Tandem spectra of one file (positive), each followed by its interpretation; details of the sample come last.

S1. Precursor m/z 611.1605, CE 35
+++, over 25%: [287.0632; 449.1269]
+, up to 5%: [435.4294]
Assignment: Composition C27H31O16+; not identified further. This scan alone may not settle the call. Retention time: 35.9 min.

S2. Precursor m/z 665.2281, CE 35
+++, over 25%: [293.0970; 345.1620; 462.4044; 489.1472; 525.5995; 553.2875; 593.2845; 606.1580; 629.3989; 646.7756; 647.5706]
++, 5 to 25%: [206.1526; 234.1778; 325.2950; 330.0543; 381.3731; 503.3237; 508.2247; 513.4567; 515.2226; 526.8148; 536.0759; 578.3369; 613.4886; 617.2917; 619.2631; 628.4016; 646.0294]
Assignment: Tentative composition C28H41O18+. Much of the strong signal is not assigned to this ion. Retention time: 35.4 min.

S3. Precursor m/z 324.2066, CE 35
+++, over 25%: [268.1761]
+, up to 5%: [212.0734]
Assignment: Tentative composition C20H26N3O+. This scan alone may not settle the call. Much of the strong signal is not assigned to this ion. Retention time: 33.5 min.

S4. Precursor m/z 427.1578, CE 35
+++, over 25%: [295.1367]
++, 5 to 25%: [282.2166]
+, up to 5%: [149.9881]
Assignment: Tentative composition C18H28NaO10+. This scan alone may not settle the call. Retention time: 35.5 min.

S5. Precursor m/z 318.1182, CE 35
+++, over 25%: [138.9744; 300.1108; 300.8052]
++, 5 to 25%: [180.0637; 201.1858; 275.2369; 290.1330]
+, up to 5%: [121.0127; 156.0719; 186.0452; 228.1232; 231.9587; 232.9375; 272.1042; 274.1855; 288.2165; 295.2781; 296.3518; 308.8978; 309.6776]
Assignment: Tentative composition C13H20NO8+. Retention time: 34.6 min.

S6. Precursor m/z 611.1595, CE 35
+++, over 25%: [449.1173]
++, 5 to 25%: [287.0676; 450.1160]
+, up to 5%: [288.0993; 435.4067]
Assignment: Composition C27H31O16+; not identified further. This scan alone may not settle the call. Retention time: 36.0 min.

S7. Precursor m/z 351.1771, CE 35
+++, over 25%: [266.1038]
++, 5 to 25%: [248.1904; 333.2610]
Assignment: Unassigned. Retention time: 35.1 min.

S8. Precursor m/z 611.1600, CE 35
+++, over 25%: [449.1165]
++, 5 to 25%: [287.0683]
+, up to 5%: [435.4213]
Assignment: Composition C27H31O16+; not identified further. This scan alone may not settle the call. Retention time: 36.0 min.

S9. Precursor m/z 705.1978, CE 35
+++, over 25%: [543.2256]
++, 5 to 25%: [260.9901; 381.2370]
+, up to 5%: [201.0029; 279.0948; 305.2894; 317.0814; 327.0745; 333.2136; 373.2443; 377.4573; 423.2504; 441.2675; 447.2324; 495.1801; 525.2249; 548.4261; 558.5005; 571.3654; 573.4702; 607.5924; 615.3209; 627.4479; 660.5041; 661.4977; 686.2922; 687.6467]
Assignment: Unknown. Retention time: 35.1 min.

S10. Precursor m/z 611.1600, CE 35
+++, over 25%: [449.1824 [C23H29O9+]]
++, 5 to 25%: [287.1556; 450.2949]
+, up to 5%: [435.3481]
Assignment: Tentatively Cyanidin-3,5-di-O-glucoside, [O-]c1cc(-c2[o+]c3cc(O)cc(OC4OC(CO)C(O)C(O)C4O)c3cc2OC2OC(CO)C(O)C(O)C2O)ccc1O or a related isomer (C27H31O16, [M]+). This scan alone may not settle the call. Retention time: 36.1 min.
Structure candidates, most likely first: 0.16 Cyanidin-3,5-di-O-glucoside, [O-]c1cc(-c2[o+]c3cc(O)cc(OC4OC(CO)C(O)C(O)C4O)c3cc2OC2OC(CO)C(O)C(O)C2O)ccc1O as [M]+; 0.09 kaempferol 3,7-di-O-glucoside, O=c1c(OC2OC(CO)C(O)C(O)C2O)c(-c2ccc(O)cc2)oc2cc(OC3OC(CO)C(O)C(O)C3O)cc(O)c12 as [M+H]+; 0.04 Luteolin-7,3'-di-O-glucoside, O=c1cc(-c2ccc(O)c(OC3OC(CO)C(O)C(O)C3O)c2)oc2cc(OC3OC(CO)C(O)C(O)C3O)cc(O)c12 as [M+H]+; 0.71 other

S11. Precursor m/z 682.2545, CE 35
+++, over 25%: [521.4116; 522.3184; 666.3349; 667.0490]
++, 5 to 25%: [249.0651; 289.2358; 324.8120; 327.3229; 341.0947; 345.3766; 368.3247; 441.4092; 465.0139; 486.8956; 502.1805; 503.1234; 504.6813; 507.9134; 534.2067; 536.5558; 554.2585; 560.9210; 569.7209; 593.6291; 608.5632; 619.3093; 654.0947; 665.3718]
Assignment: Tentative composition C28H44NO18+. Much of the strong signal is not assigned to this ion. Retention time: 35.4 min.

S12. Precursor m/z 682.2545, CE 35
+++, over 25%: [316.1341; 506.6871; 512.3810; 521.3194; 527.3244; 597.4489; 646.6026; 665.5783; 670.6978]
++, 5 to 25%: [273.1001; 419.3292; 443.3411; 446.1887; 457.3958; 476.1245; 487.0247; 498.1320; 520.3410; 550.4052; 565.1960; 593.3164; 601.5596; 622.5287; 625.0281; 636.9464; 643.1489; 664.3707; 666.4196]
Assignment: Tentative composition C28H44NO18+. Much of the strong signal is not assigned to this ion. Retention time: 34.4 min.

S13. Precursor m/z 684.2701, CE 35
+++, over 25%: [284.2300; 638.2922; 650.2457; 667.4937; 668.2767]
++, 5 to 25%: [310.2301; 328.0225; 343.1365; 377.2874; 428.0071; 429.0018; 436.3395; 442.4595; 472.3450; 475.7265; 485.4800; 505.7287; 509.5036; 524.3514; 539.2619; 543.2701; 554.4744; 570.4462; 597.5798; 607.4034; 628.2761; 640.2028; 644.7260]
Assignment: No annotation. Retention time: 35.0 min.

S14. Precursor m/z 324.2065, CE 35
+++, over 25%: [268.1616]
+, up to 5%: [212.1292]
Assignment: Tentative composition C20H26N3O+. This scan alone may not settle the call. Much of the strong signal is not assigned to this ion. Retention time: 34.8 min.

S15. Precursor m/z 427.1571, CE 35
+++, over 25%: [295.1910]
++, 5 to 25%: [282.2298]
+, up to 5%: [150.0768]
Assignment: Tentative composition C18H28NaO10+. Retention time: 35.4 min.

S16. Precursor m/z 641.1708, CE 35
+++, over 25%: [479.1177 [C22H23O12+]]
++, 5 to 25%: [317.1175 [C21H17O3+]; 480.1257]
Assignment: Tentative composition C28H33O17+. Retention time: 36.3 min.
Structure candidates for C28H33O17 [M]+, most likely first: 0.15 Petunidin 3,5-O-diglucoside, COc1cc(-c2[o+]c3cc(O)cc(OC4OC(CO)C(O)C(O)C4O)c3cc2OC2OC(CO)C(O)C(O)C2O)cc(O)c1O; 0.85 other

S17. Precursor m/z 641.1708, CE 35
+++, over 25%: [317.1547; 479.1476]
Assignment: Composition C28H33O17+; not identified further. This scan alone may not settle the call. Much of the strong signal is not assigned to this ion. Retention time: 36.3 min.

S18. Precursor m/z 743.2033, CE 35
+++, over 25%: [287.1789 [C22H23+]; 449.1149 [C14H25O16+]; 581.2883]
++, 5 to 25%: [419.1605; 477.4880; 510.0222; 580.6797; 596.2488; 600.8375; 655.3607; 661.2151; 678.9687; 694.4670; 714.0350; 716.4724; 717.3098; 725.1519; 734.1797]
+, up to 5%: [422.7765; 432.8983; 476.4227; 561.3614; 609.4874; 619.7245; 637.3736; 653.7197; 689.4504; 724.0658]
Assignment: Tentatively Cyanidin-3-O-sambubioside-5-O-glucoside, OCC1OC(Oc2cc(O)cc3[o+]c(-c4ccc(O)c(O)c4)c(OC4OC(CO)C(O)C(O)C4OC4OCC(O)C(O)C4O)cc23)C(O)C(O)C1O or a related isomer (C32H39O20, [M]+). Retention time: 35.6 min.
Structure candidates for C32H39O20 [M]+, most likely first: 0.11 Cyanidin-3-O-sambubioside-5-O-glucoside, OCC1OC(Oc2cc(O)cc3[o+]c(-c4ccc(O)c(O)c4)c(OC4OC(CO)C(O)C(O)C4OC4OCC(O)C(O)C4O)cc23)C(O)C(O)C1O; 0.89 other

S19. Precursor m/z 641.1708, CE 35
+++, over 25%: [317.1354; 479.1358 [C26H23O9+]]
Assignment: Composition C28H33O17+; not identified further. This scan alone may not settle the call. Retention time: 36.4 min.
Structure candidates for C28H33O17 [M]+, most likely first: 0.24 Petunidin 3,5-O-diglucoside, COc1cc(-c2[o+]c3cc(O)cc(OC4OC(CO)C(O)C(O)C4O)c3cc2OC2OC(CO)C(O)C(O)C2O)cc(O)c1O; 0.03 COc1cc(-c2[o+]c3cc(OC4OC(CO)C(O)C(O)C4O)cc(O)c3cc2OC2OC(CO)C(O)C(O)C2O)cc(O)c1O; 0.73 other

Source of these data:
Listed for the study as a whole: Petroselinum crispum, blank sample
Instrument: LTQ-FT (Thermo Fisher Scientific)
This injection: organism: Petroselinum crispum; treatment: cultivation shelf grown, 34S labeled; tissue: root; cultivar: Paramount
Dataset: LC-MS analysis of parsley
